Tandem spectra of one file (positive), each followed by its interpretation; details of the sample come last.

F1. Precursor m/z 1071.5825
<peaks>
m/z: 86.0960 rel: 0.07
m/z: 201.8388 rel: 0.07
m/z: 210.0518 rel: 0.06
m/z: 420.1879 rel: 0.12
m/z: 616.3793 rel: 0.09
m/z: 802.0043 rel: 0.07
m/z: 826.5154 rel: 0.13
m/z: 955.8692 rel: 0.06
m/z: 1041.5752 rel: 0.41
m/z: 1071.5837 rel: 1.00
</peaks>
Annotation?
Losses from the precursor: CH2O to 1041.5752. Small ions: 86.0960 C5H12N+. Possible markers: 86.0960 (leucine or isoleucine immonium). No confident formula. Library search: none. Elutes at 3.7 min.

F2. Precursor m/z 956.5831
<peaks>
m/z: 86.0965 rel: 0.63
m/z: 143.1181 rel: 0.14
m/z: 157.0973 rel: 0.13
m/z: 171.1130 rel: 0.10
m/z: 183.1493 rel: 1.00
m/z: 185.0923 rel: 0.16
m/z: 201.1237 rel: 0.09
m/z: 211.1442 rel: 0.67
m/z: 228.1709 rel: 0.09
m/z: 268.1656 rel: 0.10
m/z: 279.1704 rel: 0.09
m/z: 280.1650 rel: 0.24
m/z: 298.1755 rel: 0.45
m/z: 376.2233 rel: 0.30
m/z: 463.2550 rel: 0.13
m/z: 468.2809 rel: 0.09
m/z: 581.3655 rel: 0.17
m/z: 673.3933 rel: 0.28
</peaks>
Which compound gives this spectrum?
Best ion formula, uncertain: C48H78N9O11+. Elutes at 3.8 min.
Peaks:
  m/z 298.1755 C14H24N3O4+
  m/z 280.1650 C14H22N3O3+
  m/z 279.1704 C15H23N2O3+
  m/z 268.1656 C13H22N3O3+
  m/z 228.1709 C11H22N3O2+
  m/z 211.1442 C11H19N2O2+
  m/z 201.1237 C9H17N2O3+
  m/z 185.0923 C8H13N2O3+
  m/z 183.1493 C10H19N2O+
  m/z 171.1130 C8H15N2O2+
  m/z 157.0973 C7H13N2O2+
  m/z 143.1181 C7H15N2O+
  m/z 86.0965 C5H12N+

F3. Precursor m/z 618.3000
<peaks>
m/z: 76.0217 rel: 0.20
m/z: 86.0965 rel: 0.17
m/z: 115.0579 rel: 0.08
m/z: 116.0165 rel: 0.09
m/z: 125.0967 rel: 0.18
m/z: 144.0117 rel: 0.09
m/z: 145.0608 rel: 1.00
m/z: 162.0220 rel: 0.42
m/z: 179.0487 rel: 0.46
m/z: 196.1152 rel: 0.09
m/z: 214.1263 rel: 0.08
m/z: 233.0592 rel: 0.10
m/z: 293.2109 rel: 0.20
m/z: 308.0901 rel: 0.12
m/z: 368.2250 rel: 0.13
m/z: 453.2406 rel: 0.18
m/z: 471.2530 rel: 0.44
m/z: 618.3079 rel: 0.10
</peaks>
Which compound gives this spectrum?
Small ions: 145.0608 C5H9N2O3+, 125.0967 C8H13O+, 86.0965 C5H12N+. Possible markers: 86.0965 (leucine or isoleucine immonium). No confident formula. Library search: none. Elutes at 3.8 min.

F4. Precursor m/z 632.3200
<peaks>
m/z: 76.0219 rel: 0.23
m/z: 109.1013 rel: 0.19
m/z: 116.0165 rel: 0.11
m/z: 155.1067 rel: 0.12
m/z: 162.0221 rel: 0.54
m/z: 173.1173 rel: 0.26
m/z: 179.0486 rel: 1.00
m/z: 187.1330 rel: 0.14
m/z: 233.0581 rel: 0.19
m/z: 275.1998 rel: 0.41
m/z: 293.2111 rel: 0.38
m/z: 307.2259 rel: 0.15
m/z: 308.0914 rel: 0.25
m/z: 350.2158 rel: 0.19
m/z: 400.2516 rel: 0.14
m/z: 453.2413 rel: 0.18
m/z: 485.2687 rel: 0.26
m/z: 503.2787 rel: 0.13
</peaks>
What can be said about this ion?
Likely formula C29H49N3O10S ([M+H]+, ion C29H50N3O10S+). Elutes at 3.8 min.
Peaks:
  m/z 503.2787 C24H43N2O7S+
  m/z 485.2687 C24H41N2O6S+
  m/z 453.2413 C23H37N2O5S+
  m/z 400.2516 C21H38NO4S+
  m/z 307.2259 C19H31O3+
  m/z 293.2111 C18H29O3+
  m/z 275.1998 C18H27O2+
  m/z 187.1330 C10H19O3+
  m/z 173.1173 C9H17O3+
  m/z 162.0221 C5H8NO3S+
  m/z 155.1067 C9H15O2+
  m/z 116.0165 C4H6NOS+
  m/z 109.1013 C8H13+
  m/z 76.0219 C2H6NS+

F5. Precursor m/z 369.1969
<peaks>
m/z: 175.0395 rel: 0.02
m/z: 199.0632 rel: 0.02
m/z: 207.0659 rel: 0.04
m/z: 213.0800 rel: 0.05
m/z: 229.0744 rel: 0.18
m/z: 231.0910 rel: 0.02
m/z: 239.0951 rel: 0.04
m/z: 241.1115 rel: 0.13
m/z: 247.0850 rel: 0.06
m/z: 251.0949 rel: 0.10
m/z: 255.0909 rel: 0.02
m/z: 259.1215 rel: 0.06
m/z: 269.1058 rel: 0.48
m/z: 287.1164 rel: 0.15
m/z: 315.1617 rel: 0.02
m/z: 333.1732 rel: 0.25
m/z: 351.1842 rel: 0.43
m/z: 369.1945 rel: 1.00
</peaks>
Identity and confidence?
Ranked ion formulas (unconfirmed): C16H35O5P2+, score 0.08. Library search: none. Elutes at 3.8 min.

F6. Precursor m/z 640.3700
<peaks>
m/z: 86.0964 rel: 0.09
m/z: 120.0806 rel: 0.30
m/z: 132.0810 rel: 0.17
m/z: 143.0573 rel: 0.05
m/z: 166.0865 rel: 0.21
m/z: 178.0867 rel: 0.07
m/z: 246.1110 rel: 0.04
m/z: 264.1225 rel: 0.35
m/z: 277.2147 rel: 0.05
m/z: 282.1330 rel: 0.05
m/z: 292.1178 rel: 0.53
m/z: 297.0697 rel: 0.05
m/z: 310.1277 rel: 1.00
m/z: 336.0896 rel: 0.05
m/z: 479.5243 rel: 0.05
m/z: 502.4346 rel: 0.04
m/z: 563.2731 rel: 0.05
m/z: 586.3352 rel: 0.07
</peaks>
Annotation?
Small ions: 132.0810 C9H10N+, 120.0806 C8H10N+, 86.0964 C5H12N+. Possible markers: 120.0806 (phenylalanine immonium). No confident formula. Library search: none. Elutes at 3.8 min.

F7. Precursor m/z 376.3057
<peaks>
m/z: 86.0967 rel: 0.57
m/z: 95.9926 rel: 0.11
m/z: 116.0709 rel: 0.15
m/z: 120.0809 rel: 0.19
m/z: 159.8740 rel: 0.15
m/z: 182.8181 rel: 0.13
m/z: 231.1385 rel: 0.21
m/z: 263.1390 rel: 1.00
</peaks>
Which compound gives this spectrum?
Small ions: 120.0809 C8H10N+, 116.0709 C5H10NO2+, 86.0967 C5H12N+. Possible markers: 120.0809 (phenylalanine immonium), 86.0967 (leucine or isoleucine immonium). No confident formula. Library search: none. Elutes at 3.8 min.

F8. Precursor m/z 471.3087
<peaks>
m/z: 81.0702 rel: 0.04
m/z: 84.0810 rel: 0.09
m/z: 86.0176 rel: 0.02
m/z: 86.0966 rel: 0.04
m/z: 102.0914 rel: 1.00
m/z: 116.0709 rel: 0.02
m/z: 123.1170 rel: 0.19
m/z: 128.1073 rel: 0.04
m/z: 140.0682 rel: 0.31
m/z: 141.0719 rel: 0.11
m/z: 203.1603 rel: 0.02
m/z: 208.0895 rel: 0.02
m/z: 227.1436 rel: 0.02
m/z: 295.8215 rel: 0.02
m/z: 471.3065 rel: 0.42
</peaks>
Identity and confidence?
Best ion formula, uncertain: C24H43N2O7+. This scan alone may not settle the call. Elutes at 3.8 min.
Peaks:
  m/z 471.3065 C24H43N2O7+ (precursor)
  m/z 128.1073 C7H14NO+
  m/z 123.1170 C9H15+
  m/z 102.0914 C5H12NO+
  m/z 86.0966 C5H12N+
  m/z 84.0810 C5H10N+

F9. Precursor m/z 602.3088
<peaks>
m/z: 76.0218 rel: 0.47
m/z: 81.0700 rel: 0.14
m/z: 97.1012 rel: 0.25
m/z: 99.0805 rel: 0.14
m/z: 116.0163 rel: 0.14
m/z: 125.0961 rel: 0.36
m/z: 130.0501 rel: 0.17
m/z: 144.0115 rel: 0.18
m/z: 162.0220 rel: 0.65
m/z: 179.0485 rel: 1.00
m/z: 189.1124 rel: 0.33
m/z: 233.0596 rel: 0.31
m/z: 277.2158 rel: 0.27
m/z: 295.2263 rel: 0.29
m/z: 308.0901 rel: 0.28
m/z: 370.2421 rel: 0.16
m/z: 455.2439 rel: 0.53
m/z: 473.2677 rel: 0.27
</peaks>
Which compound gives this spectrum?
Likely formula C28H47N3O9S ([M+H]+, ion C28H48N3O9S+). Elutes at 3.8 min.
Peaks:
  m/z 473.2677 C23H41N2O6S+
  m/z 308.0901 C10H18N3O6S+
  m/z 295.2263 C18H31O3+
  m/z 277.2158 C18H29O2+
  m/z 189.1124 C9H17O4+
  m/z 162.0220 C5H8NO3S+
  m/z 144.0115 C5H6NO2S+
  m/z 130.0501 C5H8NO3+
  m/z 125.0961 C8H13O+
  m/z 116.0163 C4H6NOS+
  m/z 99.0805 C6H11O+
  m/z 97.1012 C7H13+
  m/z 81.0700 C6H9+
  m/z 76.0218 C2H6NS+
Candidates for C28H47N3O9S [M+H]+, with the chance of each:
  CCCCCC(=O)CC(C=CCCCCCCCC(=O)O)SCC(NC(=O)CCC(N)C(=O)O)C(=O)NCC(=O)O (in silico) (0.06)
  CCCCCC=CC(CC(=O)CCCCCCCC(=O)O)SCC(NC(=O)CCC(N)C(=O)O)C(=O)NCC(=O)O (in silico) (0.06)
  not listed (0.88)

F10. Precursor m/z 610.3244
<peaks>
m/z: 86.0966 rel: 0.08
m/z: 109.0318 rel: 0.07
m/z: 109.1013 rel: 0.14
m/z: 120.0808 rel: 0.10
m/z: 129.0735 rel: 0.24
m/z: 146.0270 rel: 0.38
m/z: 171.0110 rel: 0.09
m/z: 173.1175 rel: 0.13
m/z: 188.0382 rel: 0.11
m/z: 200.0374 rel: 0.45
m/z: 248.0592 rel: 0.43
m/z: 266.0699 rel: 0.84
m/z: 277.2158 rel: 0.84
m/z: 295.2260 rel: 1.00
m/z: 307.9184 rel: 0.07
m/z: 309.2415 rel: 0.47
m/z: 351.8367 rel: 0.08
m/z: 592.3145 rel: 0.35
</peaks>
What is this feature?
Losses from the precursor: H2O to 592.3145. Ranked ion formulas (unconfirmed): C28H52NO11S+, score 0.76. If right, neutral C28H51NO11S, [M+H]+. If C28H52NO11S+: main product ions: 592.3145 C28H50NO10S+, 309.2415 C19H33O3+, 295.2260 C18H31O3+, 277.2158 C18H29O2+, 266.0699 C9H16NO6S+, 248.0592 C9H14NO5S+, 200.0374 C8H10NO3S+, 188.0382 C7H10NO3S+, 173.1175 C9H17O3+, 171.0110 C7H7O3S+, 146.0270 C5H8NO2S+, 129.0735 C7H13S+, 120.0808 C8H10N+, 109.1013 C8H13+, 109.0318 C3H9O2S+, 86.0966 C5H12N+. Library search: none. Elutes at 3.9 min.

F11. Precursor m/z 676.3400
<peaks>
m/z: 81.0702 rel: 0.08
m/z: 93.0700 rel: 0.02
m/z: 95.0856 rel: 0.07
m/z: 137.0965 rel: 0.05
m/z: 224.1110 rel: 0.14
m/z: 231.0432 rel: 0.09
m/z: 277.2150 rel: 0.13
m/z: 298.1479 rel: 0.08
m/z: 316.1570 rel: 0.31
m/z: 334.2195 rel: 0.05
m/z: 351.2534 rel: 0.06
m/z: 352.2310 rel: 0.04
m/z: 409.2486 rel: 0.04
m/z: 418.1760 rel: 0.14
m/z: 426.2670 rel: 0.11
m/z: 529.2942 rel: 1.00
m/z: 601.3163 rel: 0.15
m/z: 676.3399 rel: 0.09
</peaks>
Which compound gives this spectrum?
Small ions: 95.0856 C7H11+, 81.0702 C6H9+. No confident formula. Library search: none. Elutes at 3.9 min.

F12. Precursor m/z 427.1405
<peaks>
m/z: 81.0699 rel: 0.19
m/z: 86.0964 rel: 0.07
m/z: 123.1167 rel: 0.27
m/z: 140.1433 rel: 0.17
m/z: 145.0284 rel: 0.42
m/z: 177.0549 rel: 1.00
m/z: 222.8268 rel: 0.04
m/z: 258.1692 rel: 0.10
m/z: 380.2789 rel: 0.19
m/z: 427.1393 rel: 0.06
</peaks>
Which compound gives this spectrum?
Best ion formula, uncertain: C23H23O8+. Elutes at 3.9 min.
Peaks:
  m/z 427.1393 C23H23O8+ (precursor)
  m/z 177.0549 C10H9O3+
  m/z 145.0284 C9H5O2+
  m/z 123.1167 C9H15+
  m/z 81.0699 C6H9+
Candidates, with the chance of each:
  Diferuloyl glycerol, COc1cc(C=CC(=O)OCC(O)COC(=O)C=Cc2ccc(O)c(OC)c2)ccc1O as [M+H-H2O]+ (0.24)
  COc1cc(C=CC(=O)C(CC(=O)O)=C(O)C=Cc2ccc(O)c(OC)c2)ccc1O as [M+H]+ (0.05)
  1,2-diferuloyl-glycerol, COc1cc(C=CC(=O)OCC(CO)OC(=O)C=Cc2ccc(O)c(OC)c2)ccc1O as [M+H-H2O]+ (0.04)
  not listed (0.67)

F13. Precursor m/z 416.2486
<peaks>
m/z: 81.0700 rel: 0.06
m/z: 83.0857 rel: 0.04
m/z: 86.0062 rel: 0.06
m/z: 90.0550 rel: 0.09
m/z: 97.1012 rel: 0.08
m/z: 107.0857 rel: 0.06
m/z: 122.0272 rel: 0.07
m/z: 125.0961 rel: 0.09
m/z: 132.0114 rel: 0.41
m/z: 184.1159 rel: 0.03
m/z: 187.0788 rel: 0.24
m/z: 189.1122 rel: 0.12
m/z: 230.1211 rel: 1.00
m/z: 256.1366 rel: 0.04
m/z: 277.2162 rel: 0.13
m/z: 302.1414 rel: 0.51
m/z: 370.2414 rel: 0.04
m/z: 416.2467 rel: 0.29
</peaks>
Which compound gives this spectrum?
Small ions: 107.0857 C8H11+, 97.1012 C7H13+, 90.0550 C3H8NO2+, 81.0700 C6H9+. Ranked ion formulas (unconfirmed): C21H38NO5S+, score 0.32. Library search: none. Elutes at 3.9 min.

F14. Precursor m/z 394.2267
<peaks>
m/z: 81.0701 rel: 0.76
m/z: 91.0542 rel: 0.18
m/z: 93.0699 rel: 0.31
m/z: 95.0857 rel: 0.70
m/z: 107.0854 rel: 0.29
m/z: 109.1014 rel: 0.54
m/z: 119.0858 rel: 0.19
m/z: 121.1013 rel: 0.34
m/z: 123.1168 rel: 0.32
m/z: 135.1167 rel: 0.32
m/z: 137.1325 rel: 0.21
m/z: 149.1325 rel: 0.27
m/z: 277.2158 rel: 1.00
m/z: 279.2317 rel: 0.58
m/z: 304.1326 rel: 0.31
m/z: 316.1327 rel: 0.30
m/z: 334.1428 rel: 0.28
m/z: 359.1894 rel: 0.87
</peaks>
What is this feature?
Likely formula C18H32O6S ([M+NH4]+, ion C18H36NO6S+). Elutes at 3.9 min.
Peaks:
  m/z 359.1894 C18H31O5S+ loss of H2O + NH3
  m/z 316.1327 C15H24O5S+•
  m/z 149.1325 C11H17+
  m/z 137.1325 C10H17+
  m/z 135.1167 C10H15+
  m/z 123.1168 C9H15+
  m/z 121.1013 C9H13+
  m/z 119.0858 C9H11+
  m/z 109.1014 C8H13+
  m/z 107.0854 C8H11+
  m/z 95.0857 C7H11+
  m/z 93.0699 C7H9+
  m/z 91.0542 C7H7+
  m/z 81.0701 C6H9+

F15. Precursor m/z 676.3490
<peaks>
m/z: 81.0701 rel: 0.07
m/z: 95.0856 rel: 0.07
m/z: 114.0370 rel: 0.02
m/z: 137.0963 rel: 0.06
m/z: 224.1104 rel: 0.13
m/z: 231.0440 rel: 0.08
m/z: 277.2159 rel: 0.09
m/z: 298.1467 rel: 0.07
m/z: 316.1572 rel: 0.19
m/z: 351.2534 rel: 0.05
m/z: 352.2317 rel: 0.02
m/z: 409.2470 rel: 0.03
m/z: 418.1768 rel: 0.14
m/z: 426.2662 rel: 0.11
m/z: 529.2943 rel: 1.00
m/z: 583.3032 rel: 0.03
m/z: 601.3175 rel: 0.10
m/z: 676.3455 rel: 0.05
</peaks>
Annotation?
Losses from the precursor: C2H5NO2 to 601.3175. Small ions: 137.0963 C9H13O+, 95.0856 C7H11+, 81.0701 C6H9+. No confident formula. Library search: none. Elutes at 3.9 min.

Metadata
Organism: Zea mays, Bacillus subtilis
Acquired on: Q-Exactive
Study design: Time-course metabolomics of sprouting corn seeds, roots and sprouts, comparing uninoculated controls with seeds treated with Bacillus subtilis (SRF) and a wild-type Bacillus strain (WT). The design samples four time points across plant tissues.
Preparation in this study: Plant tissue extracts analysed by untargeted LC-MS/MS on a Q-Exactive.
Material: seed
Time: time point T4
Project: Corn Time Laps II
Accession: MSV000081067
